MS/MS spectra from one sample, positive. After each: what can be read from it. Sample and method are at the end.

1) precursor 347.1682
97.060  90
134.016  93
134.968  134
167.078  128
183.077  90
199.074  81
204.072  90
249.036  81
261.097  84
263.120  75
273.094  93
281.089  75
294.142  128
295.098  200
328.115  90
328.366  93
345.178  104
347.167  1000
Best ion formula, uncertain: C14H28NaO8+. Another ion of the same compound would help confirm this. Elutes at 3.1 min.

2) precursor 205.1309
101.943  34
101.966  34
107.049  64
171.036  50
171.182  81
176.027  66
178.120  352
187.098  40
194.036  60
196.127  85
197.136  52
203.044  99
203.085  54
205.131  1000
The ion is C10H18N2NaO+. A better scan would help confirm this. Elutes at 3.2 min.

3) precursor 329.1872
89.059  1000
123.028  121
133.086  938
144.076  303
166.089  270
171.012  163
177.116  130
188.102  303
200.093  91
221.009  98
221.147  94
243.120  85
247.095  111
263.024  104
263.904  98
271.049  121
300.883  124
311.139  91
Fragments with one fitting formula: 133.086 C6H13O3+, 89.059 C4H9O2+. No confident formula. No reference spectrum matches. Elutes at 3.0 min.

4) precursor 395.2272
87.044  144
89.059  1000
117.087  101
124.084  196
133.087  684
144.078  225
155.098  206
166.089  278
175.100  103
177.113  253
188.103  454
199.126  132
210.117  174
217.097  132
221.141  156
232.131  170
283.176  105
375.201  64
Fragments with one fitting formula: 89.059 C4H9O2+, 87.044 C4H7O2+. No confident formula. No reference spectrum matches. Elutes at 3.2 min.

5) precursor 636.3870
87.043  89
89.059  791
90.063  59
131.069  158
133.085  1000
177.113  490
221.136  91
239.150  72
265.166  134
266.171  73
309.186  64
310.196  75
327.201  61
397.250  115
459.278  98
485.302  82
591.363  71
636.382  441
Fragments with one fitting formula: 89.059 C4H9O2+, 87.043 C4H7O2+. No confident formula. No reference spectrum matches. Elutes at 3.0 min.

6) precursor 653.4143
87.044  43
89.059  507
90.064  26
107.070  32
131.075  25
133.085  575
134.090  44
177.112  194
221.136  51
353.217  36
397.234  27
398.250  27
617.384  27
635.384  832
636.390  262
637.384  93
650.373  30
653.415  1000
Fragments with one fitting formula: 89.059 C4H9O2+, 87.044 C4H7O2+. No confident formula. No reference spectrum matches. Elutes at 3.0 min.

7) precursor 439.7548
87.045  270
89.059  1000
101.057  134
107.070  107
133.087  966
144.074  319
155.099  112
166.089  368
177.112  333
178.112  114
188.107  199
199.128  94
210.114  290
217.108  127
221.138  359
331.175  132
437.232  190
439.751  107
Fragments with one fitting formula: 107.070 C4H11O3+, 89.059 C4H9O2+. No confident formula. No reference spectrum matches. Elutes at 3.3 min.

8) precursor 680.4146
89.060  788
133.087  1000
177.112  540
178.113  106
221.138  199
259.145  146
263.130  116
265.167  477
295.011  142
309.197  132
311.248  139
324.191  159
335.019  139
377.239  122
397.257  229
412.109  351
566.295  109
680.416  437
Fragments with one fitting formula: 89.060 C4H9O2+. No confident formula. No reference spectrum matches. Elutes at 3.1 min.

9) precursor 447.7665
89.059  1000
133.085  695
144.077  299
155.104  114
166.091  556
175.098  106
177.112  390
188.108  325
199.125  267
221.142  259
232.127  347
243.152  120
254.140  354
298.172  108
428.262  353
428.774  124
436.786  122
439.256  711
Fragments with one fitting formula: 89.059 C4H9O2+. No confident formula. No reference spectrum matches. Elutes at 3.3 min.

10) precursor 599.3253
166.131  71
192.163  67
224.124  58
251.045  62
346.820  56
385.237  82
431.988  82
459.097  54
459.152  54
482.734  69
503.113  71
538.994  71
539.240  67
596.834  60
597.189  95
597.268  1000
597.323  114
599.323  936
Best ion formula, uncertain: C25H52NaO14+. Another ion of the same compound would help confirm this. Elutes at 2.9 min.

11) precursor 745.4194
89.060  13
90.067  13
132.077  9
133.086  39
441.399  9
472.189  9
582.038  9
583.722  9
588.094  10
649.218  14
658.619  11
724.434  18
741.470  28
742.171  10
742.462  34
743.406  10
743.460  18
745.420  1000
Best ion formula, uncertain: C32H66NaO17+. A better scan would help confirm this. Elutes at 3.2 min.

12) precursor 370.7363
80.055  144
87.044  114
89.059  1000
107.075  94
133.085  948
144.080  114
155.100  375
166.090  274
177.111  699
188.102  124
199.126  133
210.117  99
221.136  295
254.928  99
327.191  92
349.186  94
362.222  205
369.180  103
Fragments with one fitting formula: 144.080 C10H10N+, 89.059 C4H9O2+, 87.044 C4H7O2+. No confident formula. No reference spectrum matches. Elutes at 3.1 min.

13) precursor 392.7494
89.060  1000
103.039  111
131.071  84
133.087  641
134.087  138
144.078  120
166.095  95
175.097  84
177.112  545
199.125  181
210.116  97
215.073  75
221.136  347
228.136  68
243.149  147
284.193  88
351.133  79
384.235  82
Fragments with one fitting formula: 103.039 C4H7O3+, 89.060 C4H9O2+. No confident formula. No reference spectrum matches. Elutes at 3.2 min.

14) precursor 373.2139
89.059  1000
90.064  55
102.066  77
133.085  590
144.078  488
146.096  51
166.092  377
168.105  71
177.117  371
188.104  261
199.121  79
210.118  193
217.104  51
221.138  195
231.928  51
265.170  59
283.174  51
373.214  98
Likely magnesium adduct ion: MgC11H33N4O8+. Elutes at 3.2 min.

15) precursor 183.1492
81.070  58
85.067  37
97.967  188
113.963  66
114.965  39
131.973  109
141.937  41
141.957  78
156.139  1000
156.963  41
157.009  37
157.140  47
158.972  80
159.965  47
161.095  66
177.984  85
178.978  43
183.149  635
C10H19N2O+; most likely C10H18N2O as [M+H]+. No structure assigned. A better scan would help confirm this. Elutes at 3.3 min.
Annotated peaks: 81.070 C6H9+; 156.139 C9H18NO+; 183.149 precursor

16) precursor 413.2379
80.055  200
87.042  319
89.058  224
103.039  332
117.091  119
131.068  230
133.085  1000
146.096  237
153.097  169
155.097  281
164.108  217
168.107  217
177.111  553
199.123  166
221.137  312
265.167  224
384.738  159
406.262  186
Best ion formula, uncertain: C18H37O10+. Much of the strong signal is not assigned to this ion. Elutes at 3.3 min.

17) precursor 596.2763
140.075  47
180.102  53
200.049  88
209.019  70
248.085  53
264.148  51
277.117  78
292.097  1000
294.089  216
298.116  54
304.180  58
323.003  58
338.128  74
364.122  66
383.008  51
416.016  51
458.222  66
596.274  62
Best ion formula, uncertain: C35H38N3O6+. Elutes at 3.3 min.
Annotated peaks: 180.102 C10H14NO2+; 209.019 C8H5N2O5+; 264.148 C17H18N3+; 277.117 C14H17N2O4+; 292.097 C18H14NO3+; 304.180 C20H22N3+; 338.128 C22H16N3O+; 458.222 C31H28N3O+; 596.274 precursor

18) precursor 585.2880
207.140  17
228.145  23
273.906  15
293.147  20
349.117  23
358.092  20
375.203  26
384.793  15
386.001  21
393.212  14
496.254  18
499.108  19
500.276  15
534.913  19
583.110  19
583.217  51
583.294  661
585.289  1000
Best ion formula, uncertain: C24H50KO13+. A better scan would help confirm this. Elutes at 2.9 min.

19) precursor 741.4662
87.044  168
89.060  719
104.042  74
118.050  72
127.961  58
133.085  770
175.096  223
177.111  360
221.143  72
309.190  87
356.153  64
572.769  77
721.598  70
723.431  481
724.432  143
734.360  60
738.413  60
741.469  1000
Fragments with one fitting formula: 118.050 C4H8NO3+, 89.060 C4H9O2+, 87.044 C4H7O2+. No confident formula. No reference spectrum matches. Elutes at 3.2 min.

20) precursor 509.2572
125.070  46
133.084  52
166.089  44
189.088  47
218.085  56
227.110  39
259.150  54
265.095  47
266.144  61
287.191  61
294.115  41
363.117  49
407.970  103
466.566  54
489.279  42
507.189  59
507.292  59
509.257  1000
Best ion formula, uncertain: C21H42NaO12+. Another ion of the same compound would help confirm this. Elutes at 3.0 min.

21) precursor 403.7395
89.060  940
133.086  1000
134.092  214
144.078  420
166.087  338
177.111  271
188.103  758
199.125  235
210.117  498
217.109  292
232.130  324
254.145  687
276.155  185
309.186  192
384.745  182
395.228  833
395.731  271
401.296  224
Fragments with one fitting formula: 133.086 C6H13O3+, 89.060 C4H9O2+. No confident formula. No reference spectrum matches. Elutes at 3.2 min.

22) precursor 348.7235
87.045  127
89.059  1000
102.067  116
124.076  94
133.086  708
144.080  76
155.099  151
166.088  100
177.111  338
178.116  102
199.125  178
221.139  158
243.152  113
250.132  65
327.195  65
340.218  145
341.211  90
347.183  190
Fragments with one fitting formula: 144.080 C10H10N+, 133.086 C6H13O3+, 124.076 C7H10NO+, 89.059 C4H9O2+, 87.045 C4H7O2+. No confident formula. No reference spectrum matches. Elutes at 3.1 min.

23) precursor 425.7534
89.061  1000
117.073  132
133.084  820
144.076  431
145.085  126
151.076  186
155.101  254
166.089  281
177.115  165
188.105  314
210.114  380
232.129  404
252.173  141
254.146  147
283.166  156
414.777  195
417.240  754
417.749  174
Fragments with one fitting formula: 151.076 C9H11O2+, 144.076 C5H10N3O2+, 89.061 C4H9O2+. No confident formula. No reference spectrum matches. Elutes at 3.3 min.

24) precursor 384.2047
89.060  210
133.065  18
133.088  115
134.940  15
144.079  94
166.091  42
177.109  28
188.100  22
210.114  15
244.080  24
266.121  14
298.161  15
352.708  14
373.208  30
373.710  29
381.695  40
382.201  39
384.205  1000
Fragments with one fitting formula: 89.060 C4H9O2+. No confident formula. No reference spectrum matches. Elutes at 3.1 min.

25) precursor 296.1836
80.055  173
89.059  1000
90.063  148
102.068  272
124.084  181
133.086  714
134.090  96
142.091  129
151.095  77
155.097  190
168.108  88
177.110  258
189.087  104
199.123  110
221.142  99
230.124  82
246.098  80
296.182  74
Fragments with one fitting formula: 133.086 C6H13O3+, 89.059 C4H9O2+. No confident formula. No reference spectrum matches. Elutes at 3.0 min.

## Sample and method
Sample origin: Homo sapiens
Acquired on: maXis impact HD
Material: stool (fecal swab)
Extract: 90% ethanol-water
Method: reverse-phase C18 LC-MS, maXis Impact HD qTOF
Study: American Gut Phase 1 - Metabolomics
